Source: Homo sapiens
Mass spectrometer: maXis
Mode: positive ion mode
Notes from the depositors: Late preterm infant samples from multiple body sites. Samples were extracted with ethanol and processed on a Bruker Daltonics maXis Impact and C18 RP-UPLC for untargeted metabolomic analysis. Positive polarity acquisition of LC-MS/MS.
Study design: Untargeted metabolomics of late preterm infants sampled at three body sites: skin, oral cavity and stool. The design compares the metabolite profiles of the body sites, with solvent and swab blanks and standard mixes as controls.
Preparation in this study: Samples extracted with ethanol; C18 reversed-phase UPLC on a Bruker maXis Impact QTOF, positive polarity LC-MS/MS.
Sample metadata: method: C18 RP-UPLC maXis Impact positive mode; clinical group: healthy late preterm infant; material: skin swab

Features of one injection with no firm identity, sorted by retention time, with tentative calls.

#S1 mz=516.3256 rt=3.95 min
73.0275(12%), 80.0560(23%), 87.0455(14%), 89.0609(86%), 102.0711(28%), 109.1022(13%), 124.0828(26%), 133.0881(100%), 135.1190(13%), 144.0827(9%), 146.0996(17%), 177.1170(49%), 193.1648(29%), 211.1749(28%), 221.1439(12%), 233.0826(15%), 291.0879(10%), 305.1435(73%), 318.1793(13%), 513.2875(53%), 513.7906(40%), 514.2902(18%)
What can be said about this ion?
By mass alone: 109.1022 C8H13+, 89.0609 C4H9O2+, 87.0455 C4H7O2+, 73.0275 C3H5O2+. No confident formula. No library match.

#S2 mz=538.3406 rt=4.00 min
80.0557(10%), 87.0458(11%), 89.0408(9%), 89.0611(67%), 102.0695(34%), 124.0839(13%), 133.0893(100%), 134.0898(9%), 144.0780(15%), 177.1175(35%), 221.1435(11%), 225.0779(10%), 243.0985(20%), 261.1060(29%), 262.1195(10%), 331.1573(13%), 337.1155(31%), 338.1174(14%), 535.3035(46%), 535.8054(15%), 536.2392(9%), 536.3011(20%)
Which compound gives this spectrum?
By mass alone: 89.0611 C4H9O2+, 87.0458 C4H7O2+. No confident formula. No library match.

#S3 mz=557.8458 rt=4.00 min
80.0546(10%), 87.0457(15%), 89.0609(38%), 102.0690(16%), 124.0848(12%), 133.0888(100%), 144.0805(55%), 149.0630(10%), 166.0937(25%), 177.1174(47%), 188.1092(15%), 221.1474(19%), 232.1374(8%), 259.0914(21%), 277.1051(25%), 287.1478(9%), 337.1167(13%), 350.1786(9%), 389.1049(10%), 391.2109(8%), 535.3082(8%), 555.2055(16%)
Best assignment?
By mass alone: 89.0609 C4H9O2+, 87.0457 C4H7O2+. No confident formula. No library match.

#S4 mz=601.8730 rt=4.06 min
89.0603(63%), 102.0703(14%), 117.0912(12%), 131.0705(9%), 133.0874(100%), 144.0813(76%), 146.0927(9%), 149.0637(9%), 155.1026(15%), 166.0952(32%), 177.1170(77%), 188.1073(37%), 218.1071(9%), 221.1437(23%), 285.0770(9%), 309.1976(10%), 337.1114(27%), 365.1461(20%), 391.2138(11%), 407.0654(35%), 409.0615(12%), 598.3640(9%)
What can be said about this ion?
By mass alone: 89.0603 C4H9O2+. No confident formula. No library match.

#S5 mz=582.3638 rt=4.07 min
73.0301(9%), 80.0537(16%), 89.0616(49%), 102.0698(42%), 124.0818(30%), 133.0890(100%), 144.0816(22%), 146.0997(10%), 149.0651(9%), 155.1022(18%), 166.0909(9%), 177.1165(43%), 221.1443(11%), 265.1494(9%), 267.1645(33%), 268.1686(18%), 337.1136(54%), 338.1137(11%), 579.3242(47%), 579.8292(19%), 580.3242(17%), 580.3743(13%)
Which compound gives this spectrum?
Tentative composition C38H48NO4+. Another ion of the same compound would help confirm this. Estimated probability 0.53.
Annotated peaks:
73.0301: C3H5O2+
144.0816: C10H10N+
268.1686: C18H22NO+

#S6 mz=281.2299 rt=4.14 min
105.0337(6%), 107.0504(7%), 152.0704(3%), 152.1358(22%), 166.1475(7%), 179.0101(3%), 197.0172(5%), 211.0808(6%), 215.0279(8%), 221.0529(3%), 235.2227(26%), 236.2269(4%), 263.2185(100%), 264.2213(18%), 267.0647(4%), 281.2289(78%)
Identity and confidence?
Precursor loses H2O to 263.2185, CH2O2 to 235.2227. No confident formula. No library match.

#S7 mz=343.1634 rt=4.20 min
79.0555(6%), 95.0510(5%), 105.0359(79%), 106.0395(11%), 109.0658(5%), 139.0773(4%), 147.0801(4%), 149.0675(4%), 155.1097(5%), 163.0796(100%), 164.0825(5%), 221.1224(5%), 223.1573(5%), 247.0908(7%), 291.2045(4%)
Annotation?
By mass alone: 95.0510 C6H7O+, 79.0555 C6H7+. No confident formula. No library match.

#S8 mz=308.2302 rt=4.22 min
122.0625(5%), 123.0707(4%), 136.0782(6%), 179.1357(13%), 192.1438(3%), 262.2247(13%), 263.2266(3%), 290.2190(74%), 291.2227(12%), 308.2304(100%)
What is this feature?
Precursor loses H2O to 290.2190, CH2O2 to 262.2247. No confident formula. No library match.

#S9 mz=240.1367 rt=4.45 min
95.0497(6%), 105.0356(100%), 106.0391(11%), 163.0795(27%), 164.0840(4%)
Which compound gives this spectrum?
Ranked ion formulas (unconfirmed): C8H22N3O3S+ 0.28. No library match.

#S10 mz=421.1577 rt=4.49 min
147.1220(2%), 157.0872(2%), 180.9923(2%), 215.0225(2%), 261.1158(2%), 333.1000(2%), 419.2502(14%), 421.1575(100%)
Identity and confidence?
Tentative composition C23H26NaO6+. Another ion of the same compound would help confirm this.

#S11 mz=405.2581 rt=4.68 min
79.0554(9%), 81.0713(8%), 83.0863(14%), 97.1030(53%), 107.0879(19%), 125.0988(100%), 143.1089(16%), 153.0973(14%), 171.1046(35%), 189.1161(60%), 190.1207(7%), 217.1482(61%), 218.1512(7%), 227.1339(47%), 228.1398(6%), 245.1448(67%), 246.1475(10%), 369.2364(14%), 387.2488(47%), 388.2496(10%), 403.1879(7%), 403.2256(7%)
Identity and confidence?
Precursor loses H2O to 387.2488, 2 H2O to 369.2364. By mass alone: 97.1030 C7H13+, 83.0863 C6H11+, 81.0713 C6H9+, 79.0554 C6H7+. No confident formula. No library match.

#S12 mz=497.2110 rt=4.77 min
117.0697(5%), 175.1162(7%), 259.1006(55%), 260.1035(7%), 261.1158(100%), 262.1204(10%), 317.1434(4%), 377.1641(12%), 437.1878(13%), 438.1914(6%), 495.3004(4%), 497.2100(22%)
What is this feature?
Precursor loses C2H4O2 to 437.1878. Ranked ion formulas (unconfirmed): C27H33N2O5S+ 0.14. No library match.

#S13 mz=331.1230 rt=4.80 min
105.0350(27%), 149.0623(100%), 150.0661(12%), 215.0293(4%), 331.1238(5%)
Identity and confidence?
Ranked ion formulas (unconfirmed): C16H19N4O2S+ 0.51. The first would be C16H18N4O2S as [M+H]+. If C16H19N4O2S+: fragments: 149.0623 C6H13O2S+, 105.0350 C7H5O+. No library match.

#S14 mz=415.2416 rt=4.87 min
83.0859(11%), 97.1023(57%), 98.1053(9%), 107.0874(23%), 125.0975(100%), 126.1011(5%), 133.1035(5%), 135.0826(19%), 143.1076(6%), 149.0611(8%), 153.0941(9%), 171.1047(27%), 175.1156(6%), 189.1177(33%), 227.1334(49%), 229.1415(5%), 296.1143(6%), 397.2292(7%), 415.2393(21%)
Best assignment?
Tentative composition C23H36NaO5+. Another ion of the same compound would help confirm this. Estimated probability 0.59.
Annotated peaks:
83.0859: C6H11+
97.1023: C7H13+
107.0874: C8H11+
125.0975: C8H13O+
135.0826: C9H11O+
143.1076: C8H15O2+
149.0611: C9H9O2+

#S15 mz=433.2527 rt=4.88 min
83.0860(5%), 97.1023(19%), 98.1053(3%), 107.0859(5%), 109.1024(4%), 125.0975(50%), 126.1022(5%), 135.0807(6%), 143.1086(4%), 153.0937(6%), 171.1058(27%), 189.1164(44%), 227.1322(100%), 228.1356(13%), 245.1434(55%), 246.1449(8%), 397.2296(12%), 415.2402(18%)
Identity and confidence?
Precursor loses H2O to 415.2402, 2 H2O to 397.2296. By mass alone: 97.1023 C7H13+. No confident formula. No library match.

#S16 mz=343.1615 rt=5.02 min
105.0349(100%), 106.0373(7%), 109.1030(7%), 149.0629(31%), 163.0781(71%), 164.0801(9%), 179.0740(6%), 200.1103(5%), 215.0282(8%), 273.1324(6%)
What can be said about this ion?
Tentative composition C20H24ClN2O+. A better scan would help confirm this. Some main peaks are unassigned, so the spectrum may be mixed.

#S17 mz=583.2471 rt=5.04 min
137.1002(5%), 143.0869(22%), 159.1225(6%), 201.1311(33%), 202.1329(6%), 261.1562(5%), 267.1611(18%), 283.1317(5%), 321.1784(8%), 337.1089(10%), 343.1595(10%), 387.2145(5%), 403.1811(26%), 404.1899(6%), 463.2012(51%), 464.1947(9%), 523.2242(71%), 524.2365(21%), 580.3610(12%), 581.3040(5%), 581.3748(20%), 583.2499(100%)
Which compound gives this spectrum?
Precursor loses C2H4O2 to 523.2242, C6H12O6 to 403.1811. No confident formula. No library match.

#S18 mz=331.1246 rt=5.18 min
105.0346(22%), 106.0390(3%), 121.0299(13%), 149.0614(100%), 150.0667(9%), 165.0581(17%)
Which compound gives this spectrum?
Ranked ion formulas (unconfirmed): C12H19N4O7+ 0.18. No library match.

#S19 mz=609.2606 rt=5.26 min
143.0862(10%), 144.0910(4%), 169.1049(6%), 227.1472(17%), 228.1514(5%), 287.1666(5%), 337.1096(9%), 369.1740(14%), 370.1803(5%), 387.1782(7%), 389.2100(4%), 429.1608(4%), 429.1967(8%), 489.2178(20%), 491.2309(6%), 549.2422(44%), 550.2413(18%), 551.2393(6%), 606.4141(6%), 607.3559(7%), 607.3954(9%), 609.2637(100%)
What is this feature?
Precursor loses C2H4O2 to 549.2422, C6H12O6 to 429.1967. No confident formula. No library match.

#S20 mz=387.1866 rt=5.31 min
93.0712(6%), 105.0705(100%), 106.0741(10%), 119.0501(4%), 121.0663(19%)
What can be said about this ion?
Tentative composition C19H28N2NaO5+. Another ion of the same compound would help confirm this. Estimated probability 0.59.
Annotated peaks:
93.0712: C7H9+
105.0705: C8H9+
119.0501: C8H7O+
121.0663: C8H9O+

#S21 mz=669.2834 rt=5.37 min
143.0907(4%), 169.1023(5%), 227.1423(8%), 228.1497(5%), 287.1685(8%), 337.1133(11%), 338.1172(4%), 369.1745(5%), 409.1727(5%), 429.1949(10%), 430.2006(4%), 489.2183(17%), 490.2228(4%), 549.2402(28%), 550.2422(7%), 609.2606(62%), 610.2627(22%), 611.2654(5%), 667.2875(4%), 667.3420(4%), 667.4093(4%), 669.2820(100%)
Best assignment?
Precursor loses C2H4O2 to 609.2606, C6H12O6 to 489.2183. No confident formula. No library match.

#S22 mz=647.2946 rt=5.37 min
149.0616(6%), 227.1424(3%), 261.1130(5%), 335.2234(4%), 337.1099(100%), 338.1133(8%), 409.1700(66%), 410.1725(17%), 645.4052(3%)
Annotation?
Tentative composition C30H47O15+. Another ion of the same compound would help confirm this. Estimated probability 0.72.
Annotated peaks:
149.0616: C9H9O2+
261.1130: C15H17O4+
335.2234: C20H31O4+
409.1700: C17H29O11+
